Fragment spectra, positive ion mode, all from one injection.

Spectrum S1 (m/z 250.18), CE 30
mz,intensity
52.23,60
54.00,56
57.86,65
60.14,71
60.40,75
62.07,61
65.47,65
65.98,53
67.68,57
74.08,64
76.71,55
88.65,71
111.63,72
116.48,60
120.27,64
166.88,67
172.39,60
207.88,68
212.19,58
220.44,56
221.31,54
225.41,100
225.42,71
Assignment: Composition C13H25NNaO2+; not identified further. This ion alone may not settle the call. RT 24.5 min.

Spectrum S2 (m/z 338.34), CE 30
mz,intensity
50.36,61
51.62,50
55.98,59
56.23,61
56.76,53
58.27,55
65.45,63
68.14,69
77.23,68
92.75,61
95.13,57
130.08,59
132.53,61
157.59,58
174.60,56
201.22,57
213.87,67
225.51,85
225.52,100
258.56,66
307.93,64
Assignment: Composition C22H44NO+; not identified further. This scan alone may not settle the call. RT 24.7 min.

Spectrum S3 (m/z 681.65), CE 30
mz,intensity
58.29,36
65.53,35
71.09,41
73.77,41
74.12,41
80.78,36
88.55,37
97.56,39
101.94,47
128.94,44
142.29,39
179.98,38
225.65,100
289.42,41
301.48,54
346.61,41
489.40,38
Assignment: Composition C42H85N2O4+; not identified further. This scan alone may not settle the call. RT 24.6 min.

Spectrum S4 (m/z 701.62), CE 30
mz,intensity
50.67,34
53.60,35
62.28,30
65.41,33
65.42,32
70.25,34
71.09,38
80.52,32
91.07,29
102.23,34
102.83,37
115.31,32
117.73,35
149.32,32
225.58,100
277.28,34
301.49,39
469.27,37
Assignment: Composition C42H82N2NaO4+; not identified further. This ion alone may not settle the call. RT 24.7 min.

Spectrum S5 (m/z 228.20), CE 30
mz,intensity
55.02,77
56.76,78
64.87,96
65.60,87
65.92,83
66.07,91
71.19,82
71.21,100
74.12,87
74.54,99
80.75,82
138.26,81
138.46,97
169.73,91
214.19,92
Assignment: Composition C13H26NO2+; not identified further. This scan alone may not settle the call. RT 24.6 min.

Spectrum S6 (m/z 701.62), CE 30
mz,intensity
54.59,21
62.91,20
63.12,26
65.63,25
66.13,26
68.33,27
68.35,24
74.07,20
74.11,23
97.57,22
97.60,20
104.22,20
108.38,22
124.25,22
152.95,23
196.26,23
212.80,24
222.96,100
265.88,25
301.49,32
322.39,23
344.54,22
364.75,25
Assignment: Composition C42H82N2NaO4+; not identified further. This ion alone may not settle the call. RT 24.6 min.

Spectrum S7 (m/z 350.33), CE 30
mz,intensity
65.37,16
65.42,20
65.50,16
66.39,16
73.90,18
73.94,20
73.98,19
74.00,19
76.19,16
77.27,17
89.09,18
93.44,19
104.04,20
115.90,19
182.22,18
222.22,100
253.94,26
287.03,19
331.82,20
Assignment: Composition C19H44NO4+; not identified further. This scan alone may not settle the call. RT 24.7 min.

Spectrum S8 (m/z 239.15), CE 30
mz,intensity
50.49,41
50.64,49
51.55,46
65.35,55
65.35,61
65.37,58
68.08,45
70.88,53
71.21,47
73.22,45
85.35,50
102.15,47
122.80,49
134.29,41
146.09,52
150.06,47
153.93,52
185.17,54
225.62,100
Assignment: Composition C10H23O6+; not identified further. This scan alone may not settle the call. The spectrum may be mixed. RT 24.6 min.

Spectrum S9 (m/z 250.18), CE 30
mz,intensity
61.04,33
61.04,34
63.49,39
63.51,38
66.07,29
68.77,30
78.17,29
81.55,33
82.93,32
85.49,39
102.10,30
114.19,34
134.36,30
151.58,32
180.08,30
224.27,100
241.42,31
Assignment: Composition C13H25NNaO2+; not identified further. This ion alone may not settle the call. RT 24.7 min.

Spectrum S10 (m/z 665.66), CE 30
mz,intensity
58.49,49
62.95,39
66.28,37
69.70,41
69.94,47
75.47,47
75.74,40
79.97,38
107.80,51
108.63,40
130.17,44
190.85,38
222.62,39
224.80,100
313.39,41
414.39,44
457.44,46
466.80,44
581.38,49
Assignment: Best ion formula, uncertain: C42H85N2O3+. This scan alone may not settle the call. RT 24.6 min.

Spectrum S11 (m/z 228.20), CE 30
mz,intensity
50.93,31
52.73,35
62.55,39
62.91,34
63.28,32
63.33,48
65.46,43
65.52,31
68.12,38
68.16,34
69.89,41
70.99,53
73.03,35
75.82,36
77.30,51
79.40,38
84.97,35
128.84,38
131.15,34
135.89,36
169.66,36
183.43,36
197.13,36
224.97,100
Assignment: Composition C13H26NO2+; not identified further. This scan alone may not settle the call. RT 24.7 min.

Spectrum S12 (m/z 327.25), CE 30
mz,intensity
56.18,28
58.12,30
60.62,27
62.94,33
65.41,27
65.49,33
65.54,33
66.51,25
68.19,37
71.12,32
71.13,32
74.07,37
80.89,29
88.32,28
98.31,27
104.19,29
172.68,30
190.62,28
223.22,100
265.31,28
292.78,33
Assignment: Composition C17H36NaO4+; not identified further. This ion alone may not settle the call. RT 24.6 min.

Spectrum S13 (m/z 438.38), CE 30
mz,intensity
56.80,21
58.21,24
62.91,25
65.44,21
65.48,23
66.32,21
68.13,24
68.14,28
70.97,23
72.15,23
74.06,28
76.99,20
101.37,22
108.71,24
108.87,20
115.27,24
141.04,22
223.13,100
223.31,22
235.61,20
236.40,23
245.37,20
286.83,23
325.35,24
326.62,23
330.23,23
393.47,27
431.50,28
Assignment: Composition C23H52NO6+; not identified further. This scan alone may not settle the call. RT 24.6 min.

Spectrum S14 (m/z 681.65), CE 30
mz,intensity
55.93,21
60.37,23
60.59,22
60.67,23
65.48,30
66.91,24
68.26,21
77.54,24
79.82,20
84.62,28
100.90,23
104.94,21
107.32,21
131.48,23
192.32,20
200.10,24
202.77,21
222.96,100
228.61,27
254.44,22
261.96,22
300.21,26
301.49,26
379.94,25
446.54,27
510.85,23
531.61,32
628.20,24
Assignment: Composition C42H85N2O4+; not identified further. This scan alone may not settle the call. RT 24.7 min.

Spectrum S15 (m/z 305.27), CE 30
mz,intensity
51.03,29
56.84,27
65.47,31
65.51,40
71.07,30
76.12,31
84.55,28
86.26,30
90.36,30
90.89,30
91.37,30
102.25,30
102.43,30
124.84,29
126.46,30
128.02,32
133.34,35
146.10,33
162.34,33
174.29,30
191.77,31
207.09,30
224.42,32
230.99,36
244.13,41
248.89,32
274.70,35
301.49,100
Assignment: Composition C17H37O4+; not identified further. This scan alone may not settle the call. RT 24.6 min.

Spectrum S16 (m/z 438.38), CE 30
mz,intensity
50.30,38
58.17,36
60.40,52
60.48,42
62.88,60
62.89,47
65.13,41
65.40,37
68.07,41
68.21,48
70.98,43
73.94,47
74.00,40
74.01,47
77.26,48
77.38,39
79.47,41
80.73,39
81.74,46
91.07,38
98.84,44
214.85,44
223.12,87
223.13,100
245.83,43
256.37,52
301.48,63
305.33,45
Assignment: Composition C23H52NO6+; not identified further. This scan alone may not settle the call. RT 24.7 min.

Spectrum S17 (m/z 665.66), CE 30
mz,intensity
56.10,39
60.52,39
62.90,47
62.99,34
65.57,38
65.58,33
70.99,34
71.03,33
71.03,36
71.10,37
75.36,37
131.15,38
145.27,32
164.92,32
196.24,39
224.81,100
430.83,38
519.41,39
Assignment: Best ion formula, uncertain: C42H85N2O3+. This scan alone may not settle the call. RT 24.6 min.

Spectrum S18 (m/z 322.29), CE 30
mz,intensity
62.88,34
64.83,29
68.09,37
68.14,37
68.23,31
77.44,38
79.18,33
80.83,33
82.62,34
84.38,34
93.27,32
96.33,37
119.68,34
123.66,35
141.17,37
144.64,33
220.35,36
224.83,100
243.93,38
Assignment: Best ion formula, uncertain: C17H40NO4+. This scan alone may not settle the call. RT 24.7 min.

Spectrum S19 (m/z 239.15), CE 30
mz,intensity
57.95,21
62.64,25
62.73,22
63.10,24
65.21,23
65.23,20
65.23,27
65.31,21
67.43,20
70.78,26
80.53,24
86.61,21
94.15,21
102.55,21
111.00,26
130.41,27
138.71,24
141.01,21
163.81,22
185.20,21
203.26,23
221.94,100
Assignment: Composition C10H23O6+; not identified further. This scan alone may not settle the call. The spectrum may be mixed. RT 24.7 min.

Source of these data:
MS platform: Thermo Q Exactive HF-X Orbitrap
Run type: pooled QC
Method: reversed phase C30, polarity switching
Sample metadata: material: Blood (plasma); sample source: Plasma VLDL Fraction; chromatography: Reversed phase; Thermo Accucore C30 (150 x 2.1 mm, 2.6 µm); sec fraction: QC Pool
Study: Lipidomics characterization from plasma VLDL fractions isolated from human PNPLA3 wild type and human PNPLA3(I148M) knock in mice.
